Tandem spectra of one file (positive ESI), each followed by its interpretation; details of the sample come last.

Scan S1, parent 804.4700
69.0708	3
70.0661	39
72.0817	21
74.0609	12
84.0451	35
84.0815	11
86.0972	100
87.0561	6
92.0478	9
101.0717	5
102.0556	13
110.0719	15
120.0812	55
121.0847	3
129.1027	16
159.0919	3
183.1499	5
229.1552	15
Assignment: By mass alone: 120.0812 C8H10N+, 86.0972 C5H12N+, 70.0661 C4H8N+. It comes off at 9.1 min.

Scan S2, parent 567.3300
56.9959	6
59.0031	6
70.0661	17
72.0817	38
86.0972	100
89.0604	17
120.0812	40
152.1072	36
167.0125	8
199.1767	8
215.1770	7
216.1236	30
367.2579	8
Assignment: By mass alone: 120.0812 C8H10N+, 86.0972 C5H12N+, 72.0817 C4H10N+. It comes off at 9.0 min.

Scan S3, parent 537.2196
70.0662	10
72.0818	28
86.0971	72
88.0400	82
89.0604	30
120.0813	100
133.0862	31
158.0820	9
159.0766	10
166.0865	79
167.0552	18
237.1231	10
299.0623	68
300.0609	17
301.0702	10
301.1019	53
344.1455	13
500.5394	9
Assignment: By mass alone: 120.0813 C8H10N+, 88.0400 C3H6NO2+, 86.0971 C5H12N+. It comes off at 9.0 min.

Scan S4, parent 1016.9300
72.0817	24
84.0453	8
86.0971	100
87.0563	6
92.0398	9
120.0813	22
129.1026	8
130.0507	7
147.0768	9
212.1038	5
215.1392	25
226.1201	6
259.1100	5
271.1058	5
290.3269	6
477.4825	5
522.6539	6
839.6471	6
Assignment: By mass alone: 120.0813 C8H10N+, 86.0971 C5H12N+, 72.0817 C4H10N+. It comes off at 8.9 min.

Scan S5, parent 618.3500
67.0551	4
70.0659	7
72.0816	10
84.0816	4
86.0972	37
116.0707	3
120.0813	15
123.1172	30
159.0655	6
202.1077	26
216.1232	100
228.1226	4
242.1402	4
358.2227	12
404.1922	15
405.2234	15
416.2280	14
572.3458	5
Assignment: By mass alone: 123.1172 C9H15+, 120.0813 C8H10N+, 86.0972 C5H12N+. Candidate ion formulas, none certain: C30H52NO12+, score 0.59. It comes off at 9.1 min.

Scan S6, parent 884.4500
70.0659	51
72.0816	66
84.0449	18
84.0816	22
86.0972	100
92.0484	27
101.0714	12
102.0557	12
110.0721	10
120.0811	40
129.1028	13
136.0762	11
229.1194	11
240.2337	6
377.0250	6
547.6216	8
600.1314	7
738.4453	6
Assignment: By mass alone: 86.0972 C5H12N+, 72.0816 C4H10N+, 70.0659 C4H8N+. It comes off at 8.9 min.

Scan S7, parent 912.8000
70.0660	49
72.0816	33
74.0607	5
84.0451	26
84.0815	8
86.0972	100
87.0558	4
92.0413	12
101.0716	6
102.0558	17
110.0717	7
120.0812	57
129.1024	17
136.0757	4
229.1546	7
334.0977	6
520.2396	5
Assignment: By mass alone: 120.0812 C8H10N+, 86.0972 C5H12N+, 70.0660 C4H8N+. It comes off at 8.9 min.

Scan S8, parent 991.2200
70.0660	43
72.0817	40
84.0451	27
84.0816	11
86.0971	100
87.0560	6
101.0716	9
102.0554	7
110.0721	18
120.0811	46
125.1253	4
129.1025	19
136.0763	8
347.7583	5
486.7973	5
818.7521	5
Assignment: By mass alone: 120.0811 C8H10N+, 86.0971 C5H12N+, 70.0660 C4H8N+. It comes off at 9.0 min.

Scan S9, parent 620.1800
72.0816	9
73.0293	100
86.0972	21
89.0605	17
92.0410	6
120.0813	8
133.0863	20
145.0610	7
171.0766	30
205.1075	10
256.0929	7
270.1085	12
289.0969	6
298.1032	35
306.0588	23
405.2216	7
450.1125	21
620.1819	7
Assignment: By mass alone: 89.0605 C4H9O2+, 86.0972 C5H12N+, 73.0293 C3H5O2+. It comes off at 9.1 min.

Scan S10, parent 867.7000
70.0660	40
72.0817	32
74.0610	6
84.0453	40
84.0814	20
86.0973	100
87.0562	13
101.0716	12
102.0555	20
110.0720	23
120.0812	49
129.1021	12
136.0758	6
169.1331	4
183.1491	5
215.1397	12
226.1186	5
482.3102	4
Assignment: By mass alone: 120.0812 C8H10N+, 86.0973 C5H12N+, 84.0453 C4H6NO+. It comes off at 9.0 min.

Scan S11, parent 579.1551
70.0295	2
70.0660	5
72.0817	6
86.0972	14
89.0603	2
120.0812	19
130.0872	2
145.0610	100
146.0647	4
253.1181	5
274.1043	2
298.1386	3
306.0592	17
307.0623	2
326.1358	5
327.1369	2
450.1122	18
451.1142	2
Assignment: Losses from the precursor: C5H7NO3 to 450.1122. By mass alone: 145.0610 C5H9N2O3+, 120.0812 C8H10N+, 86.0972 C5H12N+. It comes off at 9.0 min.

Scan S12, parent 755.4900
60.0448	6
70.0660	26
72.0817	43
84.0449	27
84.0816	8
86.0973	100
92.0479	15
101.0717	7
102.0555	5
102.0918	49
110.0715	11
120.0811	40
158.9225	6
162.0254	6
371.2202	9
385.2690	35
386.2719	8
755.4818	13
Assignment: By mass alone: 120.0811 C8H10N+, 86.0973 C5H12N+, 72.0817 C4H10N+. It comes off at 9.0 min.

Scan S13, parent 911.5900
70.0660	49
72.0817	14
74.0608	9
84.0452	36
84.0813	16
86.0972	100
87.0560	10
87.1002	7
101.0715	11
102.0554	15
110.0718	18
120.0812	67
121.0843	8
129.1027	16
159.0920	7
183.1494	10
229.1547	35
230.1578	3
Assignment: By mass alone: 120.0812 C8H10N+, 86.0972 C5H12N+, 70.0660 C4H8N+. It comes off at 9.1 min.

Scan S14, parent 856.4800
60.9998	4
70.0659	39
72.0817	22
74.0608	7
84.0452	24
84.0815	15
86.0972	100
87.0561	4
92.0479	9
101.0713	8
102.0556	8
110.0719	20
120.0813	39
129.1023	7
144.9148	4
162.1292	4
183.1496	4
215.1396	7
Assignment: By mass alone: 120.0813 C8H10N+, 86.0972 C5H12N+, 70.0659 C4H8N+. It comes off at 8.9 min.

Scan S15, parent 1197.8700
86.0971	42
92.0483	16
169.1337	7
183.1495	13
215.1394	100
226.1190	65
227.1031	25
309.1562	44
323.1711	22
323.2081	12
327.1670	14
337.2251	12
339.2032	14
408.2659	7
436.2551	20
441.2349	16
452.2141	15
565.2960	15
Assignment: By mass alone: 86.0971 C5H12N+. It comes off at 9.0 min.

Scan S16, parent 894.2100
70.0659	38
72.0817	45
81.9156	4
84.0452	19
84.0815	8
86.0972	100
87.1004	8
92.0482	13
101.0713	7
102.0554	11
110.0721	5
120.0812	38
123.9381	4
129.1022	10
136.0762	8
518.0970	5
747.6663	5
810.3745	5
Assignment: By mass alone: 120.0812 C8H10N+, 86.0972 C5H12N+, 72.0817 C4H10N+. It comes off at 8.9 min.

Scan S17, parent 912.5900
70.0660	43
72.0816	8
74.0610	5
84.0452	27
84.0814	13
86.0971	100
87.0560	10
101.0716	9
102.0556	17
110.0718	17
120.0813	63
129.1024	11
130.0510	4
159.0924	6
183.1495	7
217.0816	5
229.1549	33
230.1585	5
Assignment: By mass alone: 120.0813 C8H10N+, 86.0971 C5H12N+, 70.0660 C4H8N+. It comes off at 9.1 min.

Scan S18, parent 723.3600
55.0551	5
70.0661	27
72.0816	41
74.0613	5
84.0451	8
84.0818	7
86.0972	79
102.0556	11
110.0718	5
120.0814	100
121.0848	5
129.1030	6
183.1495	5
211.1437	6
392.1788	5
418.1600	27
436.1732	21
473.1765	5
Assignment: Best ion formula, uncertain: C33H51N6O12+. It comes off at 8.9 min.

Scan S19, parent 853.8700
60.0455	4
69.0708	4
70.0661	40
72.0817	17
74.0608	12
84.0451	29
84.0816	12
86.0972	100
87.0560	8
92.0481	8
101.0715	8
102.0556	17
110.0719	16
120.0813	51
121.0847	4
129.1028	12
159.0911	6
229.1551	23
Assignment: By mass alone: 120.0813 C8H10N+, 86.0972 C5H12N+, 70.0661 C4H8N+. It comes off at 9.1 min.

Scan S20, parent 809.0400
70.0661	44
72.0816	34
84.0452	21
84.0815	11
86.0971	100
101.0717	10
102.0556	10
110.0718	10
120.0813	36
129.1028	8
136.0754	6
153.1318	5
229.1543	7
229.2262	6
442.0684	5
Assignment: By mass alone: 120.0813 C8H10N+, 86.0971 C5H12N+, 70.0661 C4H8N+. It comes off at 9.0 min.

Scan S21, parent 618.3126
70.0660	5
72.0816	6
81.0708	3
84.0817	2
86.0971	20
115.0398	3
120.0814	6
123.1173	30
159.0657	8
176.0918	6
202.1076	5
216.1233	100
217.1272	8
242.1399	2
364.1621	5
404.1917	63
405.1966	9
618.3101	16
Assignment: By mass alone: 123.1173 C9H15+, 120.0814 C8H10N+, 86.0971 C5H12N+. Candidate ion formulas, none certain: C29H48NO13+, score 0.33. It comes off at 9.0 min.

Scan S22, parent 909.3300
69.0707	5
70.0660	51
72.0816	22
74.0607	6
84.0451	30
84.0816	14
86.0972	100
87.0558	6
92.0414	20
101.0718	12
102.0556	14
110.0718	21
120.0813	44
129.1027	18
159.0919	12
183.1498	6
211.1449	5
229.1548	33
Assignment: By mass alone: 120.0813 C8H10N+, 86.0972 C5H12N+, 70.0660 C4H8N+. It comes off at 9.0 min.

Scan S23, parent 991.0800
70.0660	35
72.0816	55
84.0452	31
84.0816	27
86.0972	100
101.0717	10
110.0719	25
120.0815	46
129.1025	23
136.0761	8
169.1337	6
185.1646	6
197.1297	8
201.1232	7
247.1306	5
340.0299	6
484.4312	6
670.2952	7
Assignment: By mass alone: 120.0815 C8H10N+, 86.0972 C5H12N+, 72.0816 C4H10N+. It comes off at 8.9 min.

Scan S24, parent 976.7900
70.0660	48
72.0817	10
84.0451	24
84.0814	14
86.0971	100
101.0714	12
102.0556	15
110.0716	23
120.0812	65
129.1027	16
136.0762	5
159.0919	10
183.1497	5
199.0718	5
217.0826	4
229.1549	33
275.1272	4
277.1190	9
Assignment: By mass alone: 120.0812 C8H10N+, 86.0971 C5H12N+, 70.0660 C4H8N+. It comes off at 9.0 min.

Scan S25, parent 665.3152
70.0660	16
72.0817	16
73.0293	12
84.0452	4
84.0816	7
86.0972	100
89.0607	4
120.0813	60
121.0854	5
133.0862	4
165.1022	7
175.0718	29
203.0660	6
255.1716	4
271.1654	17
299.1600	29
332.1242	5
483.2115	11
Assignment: By mass alone: 120.0813 C8H10N+, 86.0972 C5H12N+, 72.0817 C4H10N+. It comes off at 9.1 min.

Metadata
Sample origin: Nostoc punctiforme
MS platform: Q Exactive
Preparation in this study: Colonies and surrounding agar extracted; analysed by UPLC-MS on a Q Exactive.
Sample: strain: ATCC 29133 (PCC 73102); genotype: pks2 knockout; extract: colony and surrounding agar
Data set: Nostoc punctiforme ATCC 29133
